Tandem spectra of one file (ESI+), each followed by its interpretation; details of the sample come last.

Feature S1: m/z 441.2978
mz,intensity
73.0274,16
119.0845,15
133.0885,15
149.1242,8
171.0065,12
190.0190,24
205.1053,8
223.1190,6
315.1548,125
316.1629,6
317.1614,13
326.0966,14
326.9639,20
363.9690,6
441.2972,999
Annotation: Likely formula C26H42O4 ([M+Na]+, ion C26H42NaO4+). Retention 576 s.
Fragment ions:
- 73.0274 C3H5O2+
- 119.0845 C9H11+
- 315.1548 C17H24NaO4+ (loss of C9H18)
- 441.2972 precursor
Possible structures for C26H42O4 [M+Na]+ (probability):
- 0.30 Diisononyl phthalate, CC(C)CCCCCCOC(=O)c1ccccc1C(=O)OCCCCCCC(C)C
- 0.08 bis(2-ethylheptyl) benzene-1,2-dicarboxylate, CCCCCC(CC)COC(=O)c1ccccc1C(=O)OCC(CC)CCCCC
- 0.07 Bis(3,5,5-trimethylhexyl) phthalate, CC(CCOC(=O)c1ccccc1C(=O)OCCC(C)CC(C)(C)C)CC(C)(C)C
- 0.04 bis(3-ethylheptan-2-yl) benzene-1,2-dicarboxylate, CCCCC(CC)C(C)OC(=O)c1ccccc1C(=O)OC(C)C(CC)CCCC
- 0.51 something else

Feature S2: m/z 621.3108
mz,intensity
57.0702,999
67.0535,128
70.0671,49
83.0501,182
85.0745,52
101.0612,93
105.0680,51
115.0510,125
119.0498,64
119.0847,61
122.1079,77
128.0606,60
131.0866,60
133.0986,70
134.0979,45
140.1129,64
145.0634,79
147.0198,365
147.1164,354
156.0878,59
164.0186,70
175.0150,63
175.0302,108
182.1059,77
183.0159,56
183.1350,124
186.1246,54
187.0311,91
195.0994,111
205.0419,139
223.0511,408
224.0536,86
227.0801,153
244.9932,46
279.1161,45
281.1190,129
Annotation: Best ion formula, uncertain: C33H51O7P2+. Retention 538 s.
Fragment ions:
- 57.0702 C4H9+
- 67.0535 C5H7+
- 119.0498 C8H7O+
- 119.0847 C9H11+
- 147.0198 C5H8O3P+
- 147.1164 C11H15+
- 175.0150 C6H8O4P+
- 223.0511 C11H12O3P+
- 279.1161 C22H15+
Possible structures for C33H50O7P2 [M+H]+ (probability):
- 0.12 CC(C)(C)c1ccc(OP2OCC3(CO2)COP(=O)(Oc2ccc(C(C)(C)C)cc2C(C)(C)C)OC3)c(C(C)(C)C)c1
- 0.05 CC(C)(C)c1ccc(OP2OCC3(CO2)COP(Oc2ccc(C(C)(C)C)cc2C(C)(C)CO)OC3)c(C(C)(C)C)c1 (in silico)
- 0.05 CC(C)(C)c1ccc(OP2OCC3(CO2)COP(Oc2ccc(C(C)(C)CO)cc2C(C)(C)C)OC3)c(C(C)(C)C)c1 (in silico)
- 0.78 something else

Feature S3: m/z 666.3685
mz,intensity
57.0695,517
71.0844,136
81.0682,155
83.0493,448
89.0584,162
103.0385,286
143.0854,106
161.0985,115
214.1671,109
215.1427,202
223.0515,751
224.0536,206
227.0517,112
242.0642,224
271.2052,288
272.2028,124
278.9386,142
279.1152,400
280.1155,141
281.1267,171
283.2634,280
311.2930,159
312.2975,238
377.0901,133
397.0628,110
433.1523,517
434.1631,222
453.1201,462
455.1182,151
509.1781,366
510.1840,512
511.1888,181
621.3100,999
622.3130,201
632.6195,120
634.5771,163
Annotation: Best ion formula, uncertain: C31H56NO14+. The call may need more than this one scan. Retention 536 s.
Fragment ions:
- 57.0695 C4H9+
- 83.0493 C5H7O+
- 103.0385 C4H7O3+
- 143.0854 C11H11+
- 215.1427 C15H19O+
- 271.2052 C19H27O+
- 279.1152 C22H15+
- 281.1267 C14H19NO5+•
- 283.2634 C18H35O2+
- 311.2930 C20H39O2+
- 377.0901 C11H21O14+
- 397.0628 C13H17O14+
- 433.1523 C15H29O14+
- 510.1840 C20H32NO14+ (loss of C11H24)
- 621.3100 C29H49O14+ (loss of C2H7N)

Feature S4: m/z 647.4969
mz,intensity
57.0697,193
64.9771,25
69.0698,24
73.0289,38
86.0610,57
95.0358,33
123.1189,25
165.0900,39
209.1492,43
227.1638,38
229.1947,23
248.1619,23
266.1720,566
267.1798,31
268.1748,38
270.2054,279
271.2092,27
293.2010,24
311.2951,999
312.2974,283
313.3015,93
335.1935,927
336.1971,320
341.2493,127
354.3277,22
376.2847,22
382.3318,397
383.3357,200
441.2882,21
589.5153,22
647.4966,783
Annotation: Likely formula C36H68N2O6 ([M+Na]+, ion C36H68N2NaO6+). Retention 561 s.
Fragment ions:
- 57.0697 C4H9+
- 209.1492 C8H21N2O4+
- 266.1720 C13H25NNaO3+
- 270.2054 C15H28NO3+
- 311.2951 C20H39O2+
- 335.1935 C16H28N2NaO4+
- 382.3318 C23H44NO3+
- 647.4966 precursor

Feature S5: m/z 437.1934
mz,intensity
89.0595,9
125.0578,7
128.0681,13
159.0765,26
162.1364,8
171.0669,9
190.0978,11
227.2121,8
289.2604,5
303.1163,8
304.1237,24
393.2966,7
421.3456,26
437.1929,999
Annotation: Best ion formula, uncertain: C24H30NaO6+. This scan alone may not settle the call. Retention 540 s.

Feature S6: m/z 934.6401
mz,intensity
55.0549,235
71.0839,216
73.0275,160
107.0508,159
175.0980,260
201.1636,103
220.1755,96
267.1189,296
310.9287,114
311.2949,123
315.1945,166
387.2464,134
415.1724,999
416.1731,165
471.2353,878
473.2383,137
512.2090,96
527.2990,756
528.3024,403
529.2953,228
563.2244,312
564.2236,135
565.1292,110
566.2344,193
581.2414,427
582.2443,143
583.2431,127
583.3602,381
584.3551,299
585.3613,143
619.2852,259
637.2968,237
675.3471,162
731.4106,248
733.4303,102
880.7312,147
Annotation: Best ion formula, uncertain: C56H88NO10+. This scan alone may not settle the call. Retention 570 s.
Fragment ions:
- 55.0549 C4H7+
- 73.0275 C3H5O2+
- 175.0980 C11H13NO+•
- 201.1636 C15H21+
- 311.2949 C20H39O2+
- 315.1945 C20H27O3+
- 415.1724 C23H27O7+
- 471.2353 C27H35O7+
- 512.2090 C31H30NO6+
- 527.2990 C31H43O7+
- 529.2953 C34H41O5+
- 583.3602 C35H51O7+
- 637.2968 C36H45O10+
- 733.4303 C44H61O9+

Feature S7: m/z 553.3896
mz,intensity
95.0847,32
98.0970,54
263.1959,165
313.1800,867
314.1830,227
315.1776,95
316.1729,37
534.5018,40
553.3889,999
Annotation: Likely formula C30H58O5S ([M+Na]+, ion C30H58NaO5S+). Retention 614 s.
Fragment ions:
- 313.1800 C15H30NaO3S+
- 553.3889 precursor
Possible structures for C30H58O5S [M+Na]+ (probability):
- 0.21 Didodecyl 3,3'-sulphinylbispropionate, CCCCCCCCCCCCOC(=O)CC[S+]([O-])CCC(=O)OCCCCCCCCCCCC
- 0.79 something else

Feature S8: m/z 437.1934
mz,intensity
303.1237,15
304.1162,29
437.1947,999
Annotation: Best ion formula, uncertain: C24H30NaO6+. This scan alone may not settle the call. Retention 621 s.

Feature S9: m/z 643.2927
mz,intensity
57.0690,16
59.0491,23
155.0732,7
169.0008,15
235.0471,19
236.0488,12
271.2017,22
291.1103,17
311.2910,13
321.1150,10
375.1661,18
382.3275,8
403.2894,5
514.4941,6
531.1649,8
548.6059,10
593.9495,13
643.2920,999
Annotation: Best ion formula, uncertain: C33H50NaO7P2+. Another ion of the same compound would help confirm this. Retention 535 s.
Fragment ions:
- 57.0690 C4H9+
- 59.0491 C3H7O+
- 271.2017 C17H28NaO+
- 531.1649 C25H34NaO7P2+ (loss of C8H16)
- 643.2920 precursor

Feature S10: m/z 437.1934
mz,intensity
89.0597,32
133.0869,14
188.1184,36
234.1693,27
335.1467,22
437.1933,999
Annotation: Best ion formula, uncertain: C24H30NaO6+. Retention 620 s.
Fragment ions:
- 188.1184 C13H16O+•
- 437.1933 precursor

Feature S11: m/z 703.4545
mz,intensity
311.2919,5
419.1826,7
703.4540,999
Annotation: Likely formula C42H64O7 ([M+Na]+, ion C42H64NaO7+). This scan alone may not settle the call. Retention 633 s.
Fragment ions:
- 419.1826 C24H28NaO5+
- 703.4540 precursor
Possible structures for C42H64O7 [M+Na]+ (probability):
- 0.35 CCCCCCCCCCCCCCCCCC(=O)OCC(O)C1OC(c2ccc(C)c(C)c2)OC2COC(c3ccc(C)c(C)c3)OC21
- 0.65 something else

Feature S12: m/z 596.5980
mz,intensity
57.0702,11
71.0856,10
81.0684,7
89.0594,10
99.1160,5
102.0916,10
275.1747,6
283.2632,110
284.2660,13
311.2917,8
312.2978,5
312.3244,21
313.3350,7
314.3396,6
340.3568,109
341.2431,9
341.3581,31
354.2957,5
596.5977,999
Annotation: Best ion formula, uncertain: C38H78NO3+. Retention 545 s.
Fragment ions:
- 57.0702 C4H9+
- 71.0856 C5H11+
- 99.1160 C7H15+
- 102.0916 C5H12NO+
- 283.2632 C18H35O2+
- 312.3244 C20H42NO+
- 340.3568 C22H46NO+
- 596.5977 precursor

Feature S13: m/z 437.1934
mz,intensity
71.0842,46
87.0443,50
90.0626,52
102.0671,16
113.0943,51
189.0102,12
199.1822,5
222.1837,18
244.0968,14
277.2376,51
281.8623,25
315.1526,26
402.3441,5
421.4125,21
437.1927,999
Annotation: Best ion formula, uncertain: C24H30NaO6+. This scan alone may not settle the call. Retention 574 s.

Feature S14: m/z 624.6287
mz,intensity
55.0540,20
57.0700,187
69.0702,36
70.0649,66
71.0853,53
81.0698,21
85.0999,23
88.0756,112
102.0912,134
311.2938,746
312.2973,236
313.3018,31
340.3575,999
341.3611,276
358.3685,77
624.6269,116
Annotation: Likely 2-[2-hydroxyethyl(octadecyl)amino]ethyl octadecanoate, CCCCCCCCCCCCCCCCCCN(CCO)CCOC(=O)CCCCCCCCCCCCCCCCC or a close isomer (C40H81NO3, [M+H]+). Retention 626 s.
Fragment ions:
- 57.0700 C4H9+
- 70.0649 C4H8N+
- 71.0853 C5H11+
- 88.0756 C4H10NO+
- 102.0912 C5H12NO+
- 311.2938 C20H39O2+
- 340.3575 C22H46NO+
- 358.3685 C22H48NO2+
- 624.6269 precursor
Possible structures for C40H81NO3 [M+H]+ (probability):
- 0.71 2-[2-hydroxyethyl(octadecyl)amino]ethyl octadecanoate, CCCCCCCCCCCCCCCCCCN(CCO)CCOC(=O)CCCCCCCCCCCCCCCCC
- 0.29 something else

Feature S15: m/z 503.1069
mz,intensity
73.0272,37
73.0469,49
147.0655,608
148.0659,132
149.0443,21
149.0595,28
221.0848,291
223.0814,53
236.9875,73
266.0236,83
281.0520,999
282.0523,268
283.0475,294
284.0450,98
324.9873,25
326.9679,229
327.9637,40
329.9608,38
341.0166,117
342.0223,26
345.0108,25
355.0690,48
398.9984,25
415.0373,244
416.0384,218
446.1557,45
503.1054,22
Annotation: Likely siloxane background ion. Retention 618 s.

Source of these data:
Species: Tunicata
Instrument: 6545 Q-TOF LC/MS
Preparation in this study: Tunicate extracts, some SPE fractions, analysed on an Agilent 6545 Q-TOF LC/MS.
Method: Agilent 6545 Q-TOF LC/MS
Material: tunicate
Study: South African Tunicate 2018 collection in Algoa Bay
